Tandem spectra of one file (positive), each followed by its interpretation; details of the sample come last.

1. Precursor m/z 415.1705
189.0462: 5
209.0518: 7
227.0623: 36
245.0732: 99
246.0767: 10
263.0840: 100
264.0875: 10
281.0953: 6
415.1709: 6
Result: Formula candidates: C22H27N2O4S+ (97% of fragment height). Top candidate: [M+H]+ of C22H26N2O4S. RT 3.5 min.

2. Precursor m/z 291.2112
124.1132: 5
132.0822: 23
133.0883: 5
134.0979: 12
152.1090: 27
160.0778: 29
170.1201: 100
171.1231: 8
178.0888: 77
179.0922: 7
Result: Tentative composition C17H27N2O2+. A better scan would help confirm this. Some main peaks are unassigned, so the spectrum may be mixed. RT 3.5 min.

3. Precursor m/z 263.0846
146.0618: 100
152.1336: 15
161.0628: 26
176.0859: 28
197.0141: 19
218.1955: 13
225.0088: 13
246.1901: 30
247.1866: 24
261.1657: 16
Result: Formula candidates: C13H15N2O2S+ (42% of fragment height). RT 3.6 min.

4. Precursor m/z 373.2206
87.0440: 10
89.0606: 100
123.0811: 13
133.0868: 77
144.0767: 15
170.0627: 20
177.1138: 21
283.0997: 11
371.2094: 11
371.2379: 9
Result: Likely formula C19H32O7 ([M+H]+, ion C19H33O7+). A better scan would help confirm this. RT 3.6 min.
Peaks:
  177.1138 C8H17O4+ loss of C11H16O3
  133.0868 C6H13O3+
  123.0811 C8H11O+
  89.0606 C4H9O2+
  87.0440 C4H7O2+
Chance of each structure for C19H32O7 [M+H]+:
  CC1=CC(=O)CC(C)(C)C1CCC(C)OC1OC(CO)C(O)C(O)C1O, p=10%
  none of these, p=90%

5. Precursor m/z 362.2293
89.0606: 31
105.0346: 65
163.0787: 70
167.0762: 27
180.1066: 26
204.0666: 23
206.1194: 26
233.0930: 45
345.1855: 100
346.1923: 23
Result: Low-mass fragments fit 89.0606 C4H9O2+. Possible markers: 89.0606 (polyethylene glycol unit). RT 3.6 min.

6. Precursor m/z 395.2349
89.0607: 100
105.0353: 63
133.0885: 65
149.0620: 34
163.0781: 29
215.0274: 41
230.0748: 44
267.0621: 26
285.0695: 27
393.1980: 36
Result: Low-mass fragments fit 89.0607 C4H9O2+. Possible markers: 89.0607 (polyethylene glycol unit). RT 3.6 min.

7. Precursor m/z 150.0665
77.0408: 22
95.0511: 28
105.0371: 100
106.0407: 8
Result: Likely formula C7H7N3O ([M+H]+, ion C7H8N3O+). Some main peaks are unassigned, so the spectrum may be mixed. RT 3.7 min.

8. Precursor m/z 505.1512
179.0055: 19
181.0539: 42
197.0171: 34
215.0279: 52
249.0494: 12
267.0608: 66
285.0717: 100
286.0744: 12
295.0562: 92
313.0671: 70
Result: Reads as iron adduct ion (FeC17H34N2O10Na+). RT 3.7 min.

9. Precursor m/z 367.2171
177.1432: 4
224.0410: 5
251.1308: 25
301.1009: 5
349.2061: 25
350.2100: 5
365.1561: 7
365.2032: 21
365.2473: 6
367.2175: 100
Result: Formula candidates: C17H35O6S+ (54% of fragment height); C18H31N4O2S+ (65% of fragment height). Neutral losses: H2O to 349.2061. RT 3.8 min.

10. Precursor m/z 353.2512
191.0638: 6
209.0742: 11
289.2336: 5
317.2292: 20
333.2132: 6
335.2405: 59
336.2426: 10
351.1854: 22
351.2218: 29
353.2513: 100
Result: Neutral losses: H2O to 335.2405, 2 H2O to 317.2292. RT 3.8 min.

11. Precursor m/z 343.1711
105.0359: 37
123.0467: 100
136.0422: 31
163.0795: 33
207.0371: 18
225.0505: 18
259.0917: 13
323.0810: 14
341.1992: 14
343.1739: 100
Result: No confident match or formula. RT 3.9 min.

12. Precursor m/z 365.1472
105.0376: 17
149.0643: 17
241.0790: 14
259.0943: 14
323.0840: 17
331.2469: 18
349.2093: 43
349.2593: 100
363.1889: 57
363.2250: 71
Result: Tentative composition C19H22N2NaO4+. Another ion of the same compound would help confirm this. Some main peaks are unassigned, so the spectrum may be mixed. RT 4.0 min.

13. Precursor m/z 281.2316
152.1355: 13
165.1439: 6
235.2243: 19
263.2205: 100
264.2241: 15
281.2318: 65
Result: Neutral losses: H2O to 263.2205, CH2O2 to 235.2243. RT 4.1 min.

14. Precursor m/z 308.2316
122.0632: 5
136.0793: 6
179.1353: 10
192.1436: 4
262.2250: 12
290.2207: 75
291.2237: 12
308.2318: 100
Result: Formula candidates: C17H30N3O2+ (35% of fragment height). Neutral losses: H2O to 290.2207, CH2O2 to 262.2250. RT 4.2 min.

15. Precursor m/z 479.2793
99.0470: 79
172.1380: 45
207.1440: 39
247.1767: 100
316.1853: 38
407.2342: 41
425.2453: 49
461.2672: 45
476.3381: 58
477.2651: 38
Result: Neutral losses: H2O to 461.2672, 3 H2O to 425.2453. RT 4.2 min.

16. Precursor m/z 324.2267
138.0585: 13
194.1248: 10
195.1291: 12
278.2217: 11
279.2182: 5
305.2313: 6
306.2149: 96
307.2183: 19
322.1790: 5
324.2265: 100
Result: Formula candidates: C17H30N3O3+ (28% of fragment height). Neutral losses: H2O to 306.2149, CH2O2 to 278.2217. RT 4.3 min.

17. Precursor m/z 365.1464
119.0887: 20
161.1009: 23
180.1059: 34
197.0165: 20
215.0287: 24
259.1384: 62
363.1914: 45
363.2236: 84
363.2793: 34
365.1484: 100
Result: No annotation. RT 4.4 min.

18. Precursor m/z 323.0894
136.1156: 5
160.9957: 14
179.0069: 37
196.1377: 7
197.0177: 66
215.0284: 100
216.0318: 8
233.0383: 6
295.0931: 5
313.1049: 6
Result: Formula candidates: C14H15N2O7+ (75% of fragment height). Top candidate: [M+H]+ of C14H14N2O7. Assuming C14H15N2O7+: main product ions: 295.0931 C13H15N2O6+, 233.0383 C7H9N2O7+, 215.0284 C7H7N2O6+, 197.0177 C7H5N2O5+. RT 4.6 min.

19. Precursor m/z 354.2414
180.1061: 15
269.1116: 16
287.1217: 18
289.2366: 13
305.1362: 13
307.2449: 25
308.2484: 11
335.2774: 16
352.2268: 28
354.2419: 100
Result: No confident match or formula. RT 4.7 min.

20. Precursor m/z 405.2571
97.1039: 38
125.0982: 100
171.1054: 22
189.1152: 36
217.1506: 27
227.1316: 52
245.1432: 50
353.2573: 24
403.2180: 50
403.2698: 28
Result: Unknown. RT 4.7 min.

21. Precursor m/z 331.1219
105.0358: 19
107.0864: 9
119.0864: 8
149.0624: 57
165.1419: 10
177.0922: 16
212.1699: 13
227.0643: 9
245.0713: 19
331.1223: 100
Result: Tentative composition C18H19O6+. A better scan would help confirm this. RT 4.8 min.

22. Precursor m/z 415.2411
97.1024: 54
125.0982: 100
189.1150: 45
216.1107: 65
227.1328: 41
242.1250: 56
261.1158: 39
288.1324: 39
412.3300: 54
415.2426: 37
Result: Low-mass fragments fit 97.1024 C7H13+. RT 4.8 min.

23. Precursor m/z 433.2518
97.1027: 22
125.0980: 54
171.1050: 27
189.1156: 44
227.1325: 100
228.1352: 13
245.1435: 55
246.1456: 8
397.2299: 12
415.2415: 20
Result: Neutral losses: H2O to 415.2415, 2 H2O to 397.2299. Low-mass fragments fit 125.0980 C8H13O+, 97.1027 C7H13+. RT 4.8 min.

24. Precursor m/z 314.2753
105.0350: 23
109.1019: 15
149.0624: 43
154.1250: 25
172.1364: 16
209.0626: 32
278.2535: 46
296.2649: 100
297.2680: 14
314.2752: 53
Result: Neutral losses: H2O to 296.2649, 2 H2O to 278.2535. Low-mass fragments fit 109.1019 C8H13+. RT 4.9 min.

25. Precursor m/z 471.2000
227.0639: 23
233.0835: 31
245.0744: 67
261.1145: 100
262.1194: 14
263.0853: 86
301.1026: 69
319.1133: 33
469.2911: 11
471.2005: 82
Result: Formula candidates: C21H31N2O10+ (83% of fragment height). RT 4.9 min.

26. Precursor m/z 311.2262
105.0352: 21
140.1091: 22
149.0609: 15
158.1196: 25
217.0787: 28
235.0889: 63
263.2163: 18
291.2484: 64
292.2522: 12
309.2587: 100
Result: Composition C18H31O4+; not identified further. A better scan would help confirm this. Some main peaks are unassigned, so the spectrum may be mixed. RT 4.9 min.

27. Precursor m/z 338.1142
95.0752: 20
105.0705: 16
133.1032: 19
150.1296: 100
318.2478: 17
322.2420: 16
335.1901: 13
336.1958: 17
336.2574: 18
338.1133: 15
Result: Low-mass fragments fit 150.1296 C10H16N+. RT 4.9 min.

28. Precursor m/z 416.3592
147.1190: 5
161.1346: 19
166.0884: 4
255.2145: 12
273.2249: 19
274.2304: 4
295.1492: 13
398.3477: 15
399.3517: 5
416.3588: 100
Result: Neutral losses: H2O to 398.3477. RT 5.0 min.

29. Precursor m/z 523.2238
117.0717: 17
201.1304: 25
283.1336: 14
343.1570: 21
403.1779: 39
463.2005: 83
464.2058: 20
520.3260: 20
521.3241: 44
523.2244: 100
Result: Neutral losses: C2H4O2 to 463.2005, C6H12O6 to 343.1570. RT 5.0 min.

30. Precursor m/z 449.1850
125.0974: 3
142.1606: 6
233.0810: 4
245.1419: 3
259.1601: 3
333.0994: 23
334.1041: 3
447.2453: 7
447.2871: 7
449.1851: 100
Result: Low-mass fragments fit 142.1606 C9H20N+. RT 5.0 min.

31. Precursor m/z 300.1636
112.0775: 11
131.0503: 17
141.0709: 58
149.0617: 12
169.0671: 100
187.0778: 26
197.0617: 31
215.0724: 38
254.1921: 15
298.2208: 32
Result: Tentative composition C18H22NO3+. A better scan would help confirm this. RT 5.0 min.
Peaks:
  215.0724 C13H11O3+ loss of C5H11N
  197.0617 C13H9O2+ loss of C5H13NO
  187.0778 C12H11O2+ loss of C6H11NO
  149.0617 C9H9O2+ loss of C9H13NO
  141.0709 C11H9+ loss of C7H13NO3
  131.0503 C9H7O+ loss of C9H15NO2
  112.0775 C6H10NO+ loss of C12H12O2
Chance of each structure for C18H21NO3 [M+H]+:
  O=C(C=CC=CC=Cc1ccc(O)c(O)c1)N1CCCCC1, p=41%
  none of these, p=59%

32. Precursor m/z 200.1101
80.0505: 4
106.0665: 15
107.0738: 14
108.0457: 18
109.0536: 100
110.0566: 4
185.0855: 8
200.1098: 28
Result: Tentatively 3-(4-methylanilino)phenol, Cc1ccc(Nc2cccc(O)c2)cc1 or a related isomer (C13H13NO, [M+H]+). RT 5.0 min.
Peaks:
  108.0457 C6H6NO+ loss of C7H8
  106.0665 C7H8N+ loss of C6H6O
  80.0505 C5H6N+ loss of C8H8O

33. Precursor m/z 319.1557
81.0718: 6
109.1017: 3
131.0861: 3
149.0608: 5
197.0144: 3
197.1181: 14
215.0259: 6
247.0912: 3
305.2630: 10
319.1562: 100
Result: Low-mass fragments fit 81.0718 C6H9+. RT 5.1 min.

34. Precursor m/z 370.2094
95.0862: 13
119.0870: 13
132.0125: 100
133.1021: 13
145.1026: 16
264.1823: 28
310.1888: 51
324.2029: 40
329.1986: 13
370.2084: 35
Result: Likely formula C19H31NO4S ([M+H]+, ion C19H32NO4S+). A better scan would help confirm this. RT 5.2 min.
Peaks:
  370.2084 C19H32NO4S+ (precursor)
  324.2029 C18H30NO2S+ loss of CH2O2
  145.1026 C11H13+
  133.1021 C10H13+
  132.0125 C4H6NO2S+
  119.0870 C9H11+
  95.0862 C7H11+

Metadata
Organism: Homo sapiens
Instrument: impact
Preparation in this study: C18 reversed-phase UHPLC on a Bruker Maxis Impact, positive polarity LC-MS/MS. Solvent blanks, standard mixes and swab blanks run alongside samples.
Study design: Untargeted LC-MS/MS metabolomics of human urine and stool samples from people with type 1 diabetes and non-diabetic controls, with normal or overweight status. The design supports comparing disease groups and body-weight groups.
Run details: method: C18 RP-UHPLC, positive mode, Bruker Maxis Impact; material: Urine
Title: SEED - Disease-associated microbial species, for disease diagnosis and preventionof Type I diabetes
